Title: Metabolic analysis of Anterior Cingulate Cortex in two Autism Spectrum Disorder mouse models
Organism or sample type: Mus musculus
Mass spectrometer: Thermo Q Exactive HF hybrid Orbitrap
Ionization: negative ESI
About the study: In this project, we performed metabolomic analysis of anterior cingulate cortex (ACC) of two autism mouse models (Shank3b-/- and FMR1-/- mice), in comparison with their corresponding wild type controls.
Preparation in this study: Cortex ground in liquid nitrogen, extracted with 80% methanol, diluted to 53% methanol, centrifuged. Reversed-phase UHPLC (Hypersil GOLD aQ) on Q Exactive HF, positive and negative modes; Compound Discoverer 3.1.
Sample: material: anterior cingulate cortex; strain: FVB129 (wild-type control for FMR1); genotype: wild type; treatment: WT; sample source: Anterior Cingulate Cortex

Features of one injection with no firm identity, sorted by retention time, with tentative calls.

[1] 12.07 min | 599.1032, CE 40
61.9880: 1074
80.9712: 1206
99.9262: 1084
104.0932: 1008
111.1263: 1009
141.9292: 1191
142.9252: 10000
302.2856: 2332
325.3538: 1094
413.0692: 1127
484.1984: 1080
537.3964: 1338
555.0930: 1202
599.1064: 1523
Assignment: Reads as inorganic or metal-containing ion. A better scan would help confirm this. Estimated probability 0.78.

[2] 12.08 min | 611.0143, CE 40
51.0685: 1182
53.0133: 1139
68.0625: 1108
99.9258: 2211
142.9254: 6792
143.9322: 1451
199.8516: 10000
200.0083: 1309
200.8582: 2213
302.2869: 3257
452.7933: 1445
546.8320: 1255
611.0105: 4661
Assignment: Reads as inorganic or metal-containing ion. Estimated probability 0.80.

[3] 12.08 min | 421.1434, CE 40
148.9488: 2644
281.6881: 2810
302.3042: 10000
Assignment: Best ion formula, uncertain: C22H26ClO6-. Another ion of the same compound would help confirm this. Much of the strong signal is not assigned to this ion.

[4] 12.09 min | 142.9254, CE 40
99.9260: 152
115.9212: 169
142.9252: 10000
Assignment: Best ion formula, uncertain: C3BrN2-.

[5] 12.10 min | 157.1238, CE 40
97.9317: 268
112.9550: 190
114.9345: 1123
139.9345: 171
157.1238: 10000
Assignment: Ion C9H17O2-, likely [M-H]- of C9H18O2; structure open.

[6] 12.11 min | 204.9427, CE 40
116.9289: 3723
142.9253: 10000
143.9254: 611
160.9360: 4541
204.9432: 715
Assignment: Reads as inorganic or metal-containing ion. Estimated probability 0.80.

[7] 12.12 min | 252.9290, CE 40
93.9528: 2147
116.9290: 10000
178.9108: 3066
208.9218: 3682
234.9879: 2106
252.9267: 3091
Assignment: Reads as inorganic or metal-containing ion. Estimated probability 0.80. The spectrum may be mixed.

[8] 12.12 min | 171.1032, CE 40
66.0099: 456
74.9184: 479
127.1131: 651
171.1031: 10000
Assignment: The ion is C9H15O3-.

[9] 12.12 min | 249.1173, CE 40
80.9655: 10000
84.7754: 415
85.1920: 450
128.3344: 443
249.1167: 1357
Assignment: Best ion formula, uncertain: C11H21O4S-. A better scan would help confirm this. Estimated probability 0.76.
Peaks:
- m/z 80.9655 HO3S-
- m/z 249.1167 C11H21O4S- precursor

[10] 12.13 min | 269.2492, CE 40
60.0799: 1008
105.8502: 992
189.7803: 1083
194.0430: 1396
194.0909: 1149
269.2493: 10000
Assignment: Best ion formula, uncertain: C17H33O2-.

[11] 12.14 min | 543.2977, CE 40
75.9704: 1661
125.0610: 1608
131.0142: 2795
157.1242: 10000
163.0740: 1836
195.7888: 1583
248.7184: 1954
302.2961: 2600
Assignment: Formula: undetermined. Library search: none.

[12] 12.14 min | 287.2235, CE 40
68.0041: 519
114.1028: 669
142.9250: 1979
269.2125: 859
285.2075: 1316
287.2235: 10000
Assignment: Best ion formula, uncertain: C16H31O4-.

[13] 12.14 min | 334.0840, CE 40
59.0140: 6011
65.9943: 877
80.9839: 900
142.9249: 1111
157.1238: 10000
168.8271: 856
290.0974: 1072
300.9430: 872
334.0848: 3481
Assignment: Formula candidates: C9H22NO8P2- (score 0.09, explains 49%). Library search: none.

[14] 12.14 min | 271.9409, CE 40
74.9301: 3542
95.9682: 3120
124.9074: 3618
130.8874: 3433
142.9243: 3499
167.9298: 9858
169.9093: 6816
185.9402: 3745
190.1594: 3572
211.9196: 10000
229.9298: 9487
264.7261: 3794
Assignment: Reads as inorganic or metal-containing ion. Estimated probability 0.80.

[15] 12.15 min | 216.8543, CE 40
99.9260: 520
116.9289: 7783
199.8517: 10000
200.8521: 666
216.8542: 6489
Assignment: Reads as inorganic or metal-containing ion. Estimated probability 0.80.

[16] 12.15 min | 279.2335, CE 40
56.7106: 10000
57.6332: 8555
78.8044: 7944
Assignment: The ion is C18H31O2-. A better scan would help confirm this. Much of the strong signal is not assigned to this ion.

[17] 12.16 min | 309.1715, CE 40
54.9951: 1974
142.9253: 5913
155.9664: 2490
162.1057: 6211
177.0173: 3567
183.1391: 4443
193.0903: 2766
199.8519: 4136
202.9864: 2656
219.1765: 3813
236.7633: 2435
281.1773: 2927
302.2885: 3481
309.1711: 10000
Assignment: Best ion formula, uncertain: C17H25O5-. A better scan would help confirm this. Much of the strong signal is not assigned to this ion.

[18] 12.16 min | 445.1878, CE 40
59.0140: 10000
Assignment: Best ion formula, uncertain: C24H29O8-. Estimated probability 0.90.
Peaks:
- m/z 59.0140 C2H3O2-

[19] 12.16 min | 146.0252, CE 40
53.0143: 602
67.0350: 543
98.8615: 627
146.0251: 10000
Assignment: Best ion formula, uncertain: C8H4NO2-.

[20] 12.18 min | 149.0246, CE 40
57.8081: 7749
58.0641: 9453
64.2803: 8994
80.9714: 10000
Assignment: Best ion formula, uncertain: C8H5O3-. A better scan would help confirm this. Much of the strong signal is not assigned to this ion.

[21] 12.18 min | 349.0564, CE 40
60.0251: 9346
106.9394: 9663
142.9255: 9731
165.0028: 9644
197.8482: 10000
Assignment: Reads as inorganic or metal-containing ion. Estimated probability 0.65.

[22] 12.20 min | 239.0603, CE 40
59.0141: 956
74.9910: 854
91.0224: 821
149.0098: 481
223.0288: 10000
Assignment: Formula candidates: C8H15O6S- (score 0.88, explains 76%). If right, neutral C8H16O6S, [M-H]-. Under C8H15O6S-: assigned ions: 223.0288 C7H11O6S-, 149.0098 C4H5O6-, 91.0224 C3H7OS-, 74.9910 C2H3OS-, 59.0141 C2H3O2-. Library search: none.

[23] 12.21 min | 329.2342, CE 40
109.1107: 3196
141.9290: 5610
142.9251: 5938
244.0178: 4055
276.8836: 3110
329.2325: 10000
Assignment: Best ion formula, uncertain: C18H33O5-. Much of the strong signal is not assigned to this ion.

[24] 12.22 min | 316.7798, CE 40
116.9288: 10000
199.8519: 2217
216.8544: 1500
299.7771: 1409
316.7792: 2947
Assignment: Reads as inorganic or metal-containing ion. Estimated probability 0.80.

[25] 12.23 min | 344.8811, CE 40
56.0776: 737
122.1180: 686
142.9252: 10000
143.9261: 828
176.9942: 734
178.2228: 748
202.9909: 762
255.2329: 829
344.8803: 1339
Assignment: Reads as inorganic or metal-containing ion. A better scan would help confirm this. Estimated probability 0.78.

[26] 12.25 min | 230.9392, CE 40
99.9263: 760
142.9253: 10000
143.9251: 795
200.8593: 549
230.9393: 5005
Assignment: Reads as inorganic or metal-containing ion. Estimated probability 0.80.

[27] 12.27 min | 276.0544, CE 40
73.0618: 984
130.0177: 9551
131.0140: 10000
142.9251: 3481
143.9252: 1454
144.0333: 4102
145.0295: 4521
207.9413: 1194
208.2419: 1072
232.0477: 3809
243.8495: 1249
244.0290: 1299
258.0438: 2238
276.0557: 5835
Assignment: Mass differences fit H2O to 258.0438, CH4O to 244.0290. Formula: undetermined. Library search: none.

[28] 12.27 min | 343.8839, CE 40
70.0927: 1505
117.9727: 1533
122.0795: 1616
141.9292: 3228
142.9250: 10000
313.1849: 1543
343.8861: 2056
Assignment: Reads as inorganic or metal-containing ion. Estimated probability 0.65.

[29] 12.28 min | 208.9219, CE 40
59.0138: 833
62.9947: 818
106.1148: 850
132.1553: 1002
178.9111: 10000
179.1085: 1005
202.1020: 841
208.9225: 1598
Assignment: Reads as inorganic or metal-containing ion. A better scan would help confirm this. Estimated probability 0.78. The spectrum may be mixed.
